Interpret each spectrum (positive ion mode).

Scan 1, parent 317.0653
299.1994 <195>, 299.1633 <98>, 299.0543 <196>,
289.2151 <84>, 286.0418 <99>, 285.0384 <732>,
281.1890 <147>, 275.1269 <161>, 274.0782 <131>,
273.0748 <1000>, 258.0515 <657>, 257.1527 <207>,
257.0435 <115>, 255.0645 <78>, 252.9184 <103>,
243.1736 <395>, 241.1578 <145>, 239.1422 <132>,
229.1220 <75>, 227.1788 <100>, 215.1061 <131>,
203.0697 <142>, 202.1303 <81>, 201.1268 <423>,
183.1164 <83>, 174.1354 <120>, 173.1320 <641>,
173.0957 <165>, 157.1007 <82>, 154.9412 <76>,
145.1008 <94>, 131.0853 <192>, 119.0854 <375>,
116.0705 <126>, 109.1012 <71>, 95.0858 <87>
By mass alone: 131.0853 C10H11+, 116.0705 C5H10NO2+, 109.1012 C8H13+, 95.0858 C7H11+. Retention time: 2318 s.

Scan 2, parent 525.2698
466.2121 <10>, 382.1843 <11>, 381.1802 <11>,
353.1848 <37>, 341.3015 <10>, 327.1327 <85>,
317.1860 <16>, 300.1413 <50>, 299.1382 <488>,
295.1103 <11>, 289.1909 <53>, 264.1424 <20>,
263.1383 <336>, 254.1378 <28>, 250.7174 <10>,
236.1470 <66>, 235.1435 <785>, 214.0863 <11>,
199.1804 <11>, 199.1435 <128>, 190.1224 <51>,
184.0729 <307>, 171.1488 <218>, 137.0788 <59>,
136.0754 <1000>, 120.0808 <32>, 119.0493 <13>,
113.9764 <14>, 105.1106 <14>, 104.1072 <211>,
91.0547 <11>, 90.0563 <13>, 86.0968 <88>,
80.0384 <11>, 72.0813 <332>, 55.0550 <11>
By mass alone: 171.1488 C9H19N2O+, 136.0754 C8H10NO+, 104.1072 C5H14NO+, 86.0968 C5H12N+. Commonly read as 136.0754 (tyrosine immonium), 104.1072 (choline), though other structures fit. Retention time: 2319 s.

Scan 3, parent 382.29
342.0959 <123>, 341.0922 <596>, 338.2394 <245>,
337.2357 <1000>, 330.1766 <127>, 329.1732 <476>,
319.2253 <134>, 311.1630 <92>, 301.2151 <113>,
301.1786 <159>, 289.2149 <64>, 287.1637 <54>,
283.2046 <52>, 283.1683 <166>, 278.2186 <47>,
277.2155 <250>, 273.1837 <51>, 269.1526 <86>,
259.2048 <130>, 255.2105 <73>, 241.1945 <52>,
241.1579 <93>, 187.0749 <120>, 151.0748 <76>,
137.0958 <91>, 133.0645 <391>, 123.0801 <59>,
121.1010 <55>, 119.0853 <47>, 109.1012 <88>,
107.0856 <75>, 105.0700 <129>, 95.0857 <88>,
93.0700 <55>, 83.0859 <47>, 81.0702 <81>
By mass alone: 137.0958 C9H13O+, 123.0801 C8H11O+, 109.1012 C8H13+, 107.0856 C8H11+, 105.0700 C8H9+, 95.0857 C7H11+, 93.0700 C7H9+, 81.0702 C6H9+. Retention time: 2319 s.

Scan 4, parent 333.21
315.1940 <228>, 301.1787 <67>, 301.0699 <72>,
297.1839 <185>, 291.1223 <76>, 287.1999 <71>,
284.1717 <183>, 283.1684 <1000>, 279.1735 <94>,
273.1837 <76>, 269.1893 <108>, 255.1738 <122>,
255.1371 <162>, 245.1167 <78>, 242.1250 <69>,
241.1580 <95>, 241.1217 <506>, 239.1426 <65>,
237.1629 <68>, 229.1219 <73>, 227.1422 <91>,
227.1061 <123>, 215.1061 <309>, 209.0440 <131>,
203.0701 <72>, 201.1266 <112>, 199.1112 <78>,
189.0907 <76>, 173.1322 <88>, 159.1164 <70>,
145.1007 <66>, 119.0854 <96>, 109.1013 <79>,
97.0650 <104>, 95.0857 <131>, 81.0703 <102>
Likely calcium adduct ion: CaC17H34O2Na+. Retention time: 2323 s.

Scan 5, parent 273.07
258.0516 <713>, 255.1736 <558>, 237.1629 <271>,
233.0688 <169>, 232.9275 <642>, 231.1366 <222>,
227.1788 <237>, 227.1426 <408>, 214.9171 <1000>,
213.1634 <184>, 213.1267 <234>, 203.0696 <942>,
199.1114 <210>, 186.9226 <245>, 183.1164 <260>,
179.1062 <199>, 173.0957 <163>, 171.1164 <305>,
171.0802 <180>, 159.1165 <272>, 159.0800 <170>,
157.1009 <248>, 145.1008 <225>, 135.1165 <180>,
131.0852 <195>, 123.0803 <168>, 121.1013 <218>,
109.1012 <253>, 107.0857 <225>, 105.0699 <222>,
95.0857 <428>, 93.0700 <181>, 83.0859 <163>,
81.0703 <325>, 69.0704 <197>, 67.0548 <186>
By mass alone: 159.0800 C11H11O+, 157.1009 C12H13+, 131.0852 C10H11+, 107.0857 C8H11+, 105.0699 C8H9+, 93.0700 C7H9+. Retention time: 2324 s.

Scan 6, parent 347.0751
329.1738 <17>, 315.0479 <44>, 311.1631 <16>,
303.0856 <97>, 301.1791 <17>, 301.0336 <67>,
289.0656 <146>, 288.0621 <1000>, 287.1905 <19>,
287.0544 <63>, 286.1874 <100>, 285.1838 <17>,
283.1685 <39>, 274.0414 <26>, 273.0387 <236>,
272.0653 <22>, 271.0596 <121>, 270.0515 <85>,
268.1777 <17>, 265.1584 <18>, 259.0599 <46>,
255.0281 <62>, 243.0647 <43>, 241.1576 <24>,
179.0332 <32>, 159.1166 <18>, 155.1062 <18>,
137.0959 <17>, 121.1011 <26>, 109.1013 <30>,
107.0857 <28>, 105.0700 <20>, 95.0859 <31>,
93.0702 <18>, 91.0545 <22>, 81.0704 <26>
Unassigned. Retention time: 2324 s.

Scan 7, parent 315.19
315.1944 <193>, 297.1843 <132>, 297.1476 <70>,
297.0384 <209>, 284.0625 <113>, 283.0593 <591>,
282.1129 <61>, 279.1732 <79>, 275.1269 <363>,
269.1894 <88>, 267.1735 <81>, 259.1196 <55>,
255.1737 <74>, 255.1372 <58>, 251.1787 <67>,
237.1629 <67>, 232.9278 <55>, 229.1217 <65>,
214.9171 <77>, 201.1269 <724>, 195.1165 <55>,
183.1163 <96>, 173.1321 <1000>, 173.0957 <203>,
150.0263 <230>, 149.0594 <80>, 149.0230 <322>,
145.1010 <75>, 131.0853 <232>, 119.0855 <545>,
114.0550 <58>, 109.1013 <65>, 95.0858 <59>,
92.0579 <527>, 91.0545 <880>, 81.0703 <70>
By mass alone: 173.1321 C13H17+, 145.1010 C11H13+, 131.0853 C10H11+, 119.0855 C9H11+, 114.0550 C5H8NO2+, 109.1013 C8H13+, 95.0858 C7H11+, 91.0545 C7H7+. Commonly read as 91.0545 (benzyl or tropylium), though other structures fit. Retention time: 2324 s.

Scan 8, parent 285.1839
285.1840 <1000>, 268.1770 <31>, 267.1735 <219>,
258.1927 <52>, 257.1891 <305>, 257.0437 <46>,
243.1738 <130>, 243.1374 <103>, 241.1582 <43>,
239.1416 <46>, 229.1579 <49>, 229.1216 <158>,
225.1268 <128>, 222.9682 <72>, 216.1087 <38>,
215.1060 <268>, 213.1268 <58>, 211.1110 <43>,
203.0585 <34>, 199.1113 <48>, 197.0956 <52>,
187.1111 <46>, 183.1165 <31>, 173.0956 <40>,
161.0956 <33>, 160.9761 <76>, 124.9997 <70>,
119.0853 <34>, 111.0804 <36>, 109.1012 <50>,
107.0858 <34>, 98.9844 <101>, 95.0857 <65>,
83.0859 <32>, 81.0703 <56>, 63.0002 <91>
By mass alone: 161.0956 C11H13O+, 119.0853 C9H11+, 111.0804 C7H11O+, 109.1012 C8H13+, 107.0858 C8H11+, 95.0857 C7H11+, 83.0859 C6H11+. Retention time: 2325 s.

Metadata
Sample origin: Aspergillus wentii
Instrument: Q Exactive
Project: FAC-MS A terreus
Tags: FAC-MS
